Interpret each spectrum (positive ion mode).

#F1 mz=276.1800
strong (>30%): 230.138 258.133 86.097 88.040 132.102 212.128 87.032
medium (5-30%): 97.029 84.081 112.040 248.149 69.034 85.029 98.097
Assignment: Likely inorganic or metal-containing ion. This scan alone may not settle the call. Retention time: 0.7 min.

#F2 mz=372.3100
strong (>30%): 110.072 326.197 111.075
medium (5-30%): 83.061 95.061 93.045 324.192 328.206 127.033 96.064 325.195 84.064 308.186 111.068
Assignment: The ion is C21H42NO4+. This scan alone may not settle the call. Retention time: 2.6 min.

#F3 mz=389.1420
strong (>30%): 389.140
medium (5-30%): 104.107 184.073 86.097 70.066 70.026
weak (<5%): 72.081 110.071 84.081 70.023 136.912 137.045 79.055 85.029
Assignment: Fragments with one fitting formula: 104.107 C5H14NO+, 86.097 C5H12N+, 85.029 C4H5O2+, 84.081 C5H10N+, 79.055 C6H7+, 72.081 C4H10N+, 70.066 C4H8N+. Formula: undetermined. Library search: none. Retention time: 3.2 min.

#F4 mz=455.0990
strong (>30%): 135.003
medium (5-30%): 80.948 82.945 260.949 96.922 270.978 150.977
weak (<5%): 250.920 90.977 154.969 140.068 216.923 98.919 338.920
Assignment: Likely inorganic or metal-containing ion. Retention time: 0.3 min.

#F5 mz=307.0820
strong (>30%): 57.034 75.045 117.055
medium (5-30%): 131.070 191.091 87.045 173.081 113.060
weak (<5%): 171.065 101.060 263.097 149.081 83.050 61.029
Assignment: Tentative composition C16H11N4O3+. This spectrum alone may not be enough to confirm it. Retention time: 2.5 min.

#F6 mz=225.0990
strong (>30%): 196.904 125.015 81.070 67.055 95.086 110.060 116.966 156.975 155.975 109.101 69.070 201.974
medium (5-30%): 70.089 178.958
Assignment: Fragments with one fitting formula: 95.086 C7H11+, 81.070 C6H9+, 69.070 C5H9+, 67.055 C5H7+. Formula: undetermined. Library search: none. Retention time: 1.5 min.

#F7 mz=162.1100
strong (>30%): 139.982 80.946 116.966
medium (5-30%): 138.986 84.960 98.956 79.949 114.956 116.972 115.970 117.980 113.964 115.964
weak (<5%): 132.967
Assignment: Likely inorganic or metal-containing ion. Retention time: 0.2 min.

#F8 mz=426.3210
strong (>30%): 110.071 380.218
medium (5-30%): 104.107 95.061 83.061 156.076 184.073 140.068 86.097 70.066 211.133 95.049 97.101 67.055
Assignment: Fragments with one fitting formula: 104.107 C5H14NO+, 97.101 C7H13+, 95.061 C5H7N2+, 86.097 C5H12N+, 83.061 C4H7N2+, 70.066 C4H8N+, 67.055 C5H7+. Formula: undetermined. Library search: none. Retention time: 2.9 min.

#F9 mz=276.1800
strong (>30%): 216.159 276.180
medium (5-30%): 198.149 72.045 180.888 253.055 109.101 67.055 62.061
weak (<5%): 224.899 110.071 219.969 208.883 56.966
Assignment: Tentative composition C13H26NO5+. Retention time: 2.7 min.
Peak formulas, by exact mass: 62.061: C2H8NO+ | 67.055: C5H7+ | 72.045: C3H6NO+ | 109.101: C8H13+ | 198.149: C11H20NO2+ loss of C2H6O3 | 216.159: C11H22NO3+ loss of C2H4O2 | 276.180: C13H26NO5+ (precursor)

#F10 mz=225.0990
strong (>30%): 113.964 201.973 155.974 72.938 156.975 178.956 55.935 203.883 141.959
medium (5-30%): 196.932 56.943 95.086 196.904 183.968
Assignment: Likely inorganic or metal-containing ion. Retention time: 0.0 min.

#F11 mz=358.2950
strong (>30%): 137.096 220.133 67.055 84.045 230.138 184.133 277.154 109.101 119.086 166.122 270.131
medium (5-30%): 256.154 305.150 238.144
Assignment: Tentative composition C20H40NO4+. Retention time: 2.8 min.
Peak formulas, by exact mass: 67.055: C5H7+ | 84.045: C4H6NO+ | 109.101: C8H13+ | 119.086: C9H11+ | 137.096: C9H13O+ | 166.122: C10H16NO+ | 184.133: C10H18NO2+ | 230.138: C11H20NO4+

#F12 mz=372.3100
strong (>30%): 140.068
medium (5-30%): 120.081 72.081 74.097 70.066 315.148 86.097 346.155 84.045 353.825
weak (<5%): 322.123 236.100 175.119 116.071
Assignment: Tentative composition C21H42NO4+. This scan alone may not settle the call. Much of the strong signal is not assigned to this ion. Retention time: 3.1 min.

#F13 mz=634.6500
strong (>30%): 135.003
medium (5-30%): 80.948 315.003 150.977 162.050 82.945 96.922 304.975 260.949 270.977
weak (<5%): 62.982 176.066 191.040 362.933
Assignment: Likely inorganic or metal-containing ion. Retention time: 0.3 min.

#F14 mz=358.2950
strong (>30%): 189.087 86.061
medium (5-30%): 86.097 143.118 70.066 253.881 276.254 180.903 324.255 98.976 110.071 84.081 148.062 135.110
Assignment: Tentative composition C20H40NO4+. This spectrum alone may not be enough to confirm it. Retention time: 0.9 min.
Peak formulas, by exact mass: 276.254: C15H34NO3+ loss of C5H6O | 324.255: C19H34NO3+ loss of CH6O

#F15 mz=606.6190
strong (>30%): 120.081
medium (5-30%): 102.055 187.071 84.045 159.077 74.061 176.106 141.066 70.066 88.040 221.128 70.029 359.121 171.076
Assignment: Formula candidates: C40H80NO2+ 0.51. Under C40H80NO2+: main product ions: 120.081 C8H10N+, 102.055 C4H8NO2+, 88.040 C3H6NO2+, 84.045 C4H6NO+, 74.061 C3H8NO+, 70.066 C4H8N+, 70.029 C3H4NO+. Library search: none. Retention time: 3.2 min.

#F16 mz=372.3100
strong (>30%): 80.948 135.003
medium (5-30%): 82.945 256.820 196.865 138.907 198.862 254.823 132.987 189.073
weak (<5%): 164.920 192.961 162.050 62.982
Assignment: Tentative composition C21H42NO4+. This scan alone may not settle the call. Much of the strong signal is not assigned to this ion. Retention time: 0.4 min.

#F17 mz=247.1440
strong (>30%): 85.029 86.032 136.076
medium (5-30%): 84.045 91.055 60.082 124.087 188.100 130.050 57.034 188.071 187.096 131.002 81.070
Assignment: Tentative composition C14H19N2O2+. Retention time: 2.3 min.
Peak formulas, by exact mass: 57.034: C3H5O+ | 60.082: C3H10N+ | 81.070: C6H9+ | 84.045: C4H6NO+ | 85.029: C4H5O2+ | 91.055: C7H7+ | 136.076: C8H10NO+ | 188.071: C11H10NO2+ loss of C3H9N

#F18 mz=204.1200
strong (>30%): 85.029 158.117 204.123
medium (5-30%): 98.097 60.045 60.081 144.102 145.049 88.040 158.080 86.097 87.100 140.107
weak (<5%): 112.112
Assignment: Likely inorganic or metal-containing ion. This scan alone may not settle the call. Retention time: 0.6 min.

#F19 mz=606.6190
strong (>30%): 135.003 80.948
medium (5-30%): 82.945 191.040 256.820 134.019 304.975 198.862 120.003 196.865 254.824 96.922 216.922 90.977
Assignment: Likely inorganic or metal-containing ion. Retention time: 0.3 min.

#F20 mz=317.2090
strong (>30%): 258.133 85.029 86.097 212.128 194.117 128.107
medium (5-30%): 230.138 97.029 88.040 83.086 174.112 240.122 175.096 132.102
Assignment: Ion C15H29N2O5+, likely [M+H]+ of C15H28N2O5; structure open. This scan alone may not settle the call. Retention time: 2.8 min.
Ranked candidates for C15H28N2O5 [M+H]+: 9-[[(5S)-5-amino-5-carboxypentyl]amino]-9-oxononanoic acid, NC(CCCCNC(=O)CCCCCCCC(=O)O)C(=O)O, p=0.28 | 9-[[(1S)-5-amino-1-carboxypentyl]amino]-9-oxononanoic acid, NCCCCC(NC(=O)CCCCCCCC(=O)O)C(=O)O (in silico), p=0.10 | other, p=0.62
Peak formulas, by exact mass: 83.086: C6H11+ | 85.029: C4H5O2+ | 86.097: C5H12N+ | 88.040: C3H6NO2+ | 97.029: C5H5O2+ | 128.107: C7H14NO+ | 132.102: C6H14NO2+ | 174.112: C8H16NO3+ | 175.096: C8H15O4+ | 212.128: C11H18NO3+ | 230.138: C11H20NO4+ loss of C4H9NO | 240.122: C12H18NO4+ loss of C3H11NO | 258.133: C12H20NO5+ loss of C3H9N

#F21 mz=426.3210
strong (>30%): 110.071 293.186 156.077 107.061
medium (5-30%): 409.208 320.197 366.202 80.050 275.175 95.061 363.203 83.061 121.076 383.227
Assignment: Tentative composition C24H44NO5+. Retention time: 2.3 min.

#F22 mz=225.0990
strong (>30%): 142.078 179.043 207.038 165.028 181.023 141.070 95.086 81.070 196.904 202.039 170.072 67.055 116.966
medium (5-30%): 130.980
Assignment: Fragments with one fitting formula: 95.086 C7H11+, 81.070 C6H9+, 67.055 C5H7+. Formula: undetermined. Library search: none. Retention time: 0.9 min.

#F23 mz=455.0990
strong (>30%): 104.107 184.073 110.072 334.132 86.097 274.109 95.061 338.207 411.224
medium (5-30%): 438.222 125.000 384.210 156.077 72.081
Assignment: Fragments with one fitting formula: 104.107 C5H14NO+, 95.061 C5H7N2+, 86.097 C5H12N+, 72.081 C4H10N+. Formula: undetermined. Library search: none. Retention time: 2.6 min.

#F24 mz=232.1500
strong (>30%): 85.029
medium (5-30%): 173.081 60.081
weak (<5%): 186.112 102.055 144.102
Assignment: Fragments with one fitting formula: 60.081 C3H10N+. Formula: undetermined. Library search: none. Retention time: 0.9 min.

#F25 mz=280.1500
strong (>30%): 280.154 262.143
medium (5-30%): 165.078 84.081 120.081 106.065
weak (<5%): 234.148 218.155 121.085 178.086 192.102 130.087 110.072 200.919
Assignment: Likely inorganic or metal-containing ion. This scan alone may not settle the call. Retention time: 2.9 min.

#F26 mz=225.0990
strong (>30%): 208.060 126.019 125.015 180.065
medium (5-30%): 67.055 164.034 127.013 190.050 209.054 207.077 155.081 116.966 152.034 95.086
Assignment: Fragments with one fitting formula: 126.019 C5H4NO3+, 95.086 C7H11+, 67.055 C5H7+. Formula: undetermined. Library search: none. Retention time: 3.0 min.

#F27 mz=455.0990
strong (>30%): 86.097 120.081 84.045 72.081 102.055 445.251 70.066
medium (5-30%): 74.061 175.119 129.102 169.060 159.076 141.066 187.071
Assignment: Fragments with one fitting formula: 120.081 C8H10N+, 102.055 C4H8NO2+, 86.097 C5H12N+, 84.045 C4H6NO+, 74.061 C3H8NO+, 72.081 C4H10N+, 70.066 C4H8N+. Formula: undetermined. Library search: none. Retention time: 3.2 min.

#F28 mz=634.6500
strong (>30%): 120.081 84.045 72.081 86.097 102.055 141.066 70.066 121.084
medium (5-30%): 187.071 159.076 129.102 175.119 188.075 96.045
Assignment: Fragments with one fitting formula: 120.081 C8H10N+, 102.055 C4H8NO2+, 86.097 C5H12N+, 84.045 C4H6NO+, 72.081 C4H10N+, 70.066 C4H8N+. Formula candidates: C42H84NO2+ 0.41. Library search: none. Retention time: 3.2 min.

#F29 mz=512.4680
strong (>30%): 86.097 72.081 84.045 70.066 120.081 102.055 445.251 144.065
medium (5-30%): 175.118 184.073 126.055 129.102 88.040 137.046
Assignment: Fragments with one fitting formula: 102.055 C4H8NO2+, 88.040 C3H6NO2+, 86.097 C5H12N+, 84.045 C4H6NO+, 72.081 C4H10N+, 70.066 C4H8N+. Formula candidates: C31H62NO4+ 0.38. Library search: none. Retention time: 3.3 min.

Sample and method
Species: Papio
Mass spectrometer: Q Exactive
Study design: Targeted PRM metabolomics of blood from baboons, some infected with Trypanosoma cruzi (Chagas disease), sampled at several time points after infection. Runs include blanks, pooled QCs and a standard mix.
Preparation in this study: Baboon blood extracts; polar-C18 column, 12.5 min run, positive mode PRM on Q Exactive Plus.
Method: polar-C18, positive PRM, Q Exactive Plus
Material: blood
Dataset: Massive UTEP BB Pos PRM 04192019
